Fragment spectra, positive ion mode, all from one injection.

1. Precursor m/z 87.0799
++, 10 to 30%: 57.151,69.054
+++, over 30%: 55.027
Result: Ion formula probably C5H11O+. A better scan would help confirm this. Some main peaks are unassigned, so the spectrum may be mixed. Retention time: 13.5 min.

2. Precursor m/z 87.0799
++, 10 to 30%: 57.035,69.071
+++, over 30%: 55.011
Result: Ion formula probably C5H11O+. A better scan would help confirm this. Some main peaks are unassigned, so the spectrum may be mixed. Retention time: 13.6 min.

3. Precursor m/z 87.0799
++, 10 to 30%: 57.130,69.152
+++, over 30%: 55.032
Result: Ion formula probably C5H11O+. A better scan would help confirm this. Some main peaks are unassigned, so the spectrum may be mixed. Retention time: 13.6 min.

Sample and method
Species: Homo sapiens
Mass spectrometer: LTQ Orbitrap Velos (Thermo Scientific)
Study design: Untargeted metabolomics of maternal plasma to study metabolic changes across the three trimesters of pregnancy. Runs are individual plasma samples and pooled QC injections acquired in two batches in positive mode.
Material: maternal plasma
Title: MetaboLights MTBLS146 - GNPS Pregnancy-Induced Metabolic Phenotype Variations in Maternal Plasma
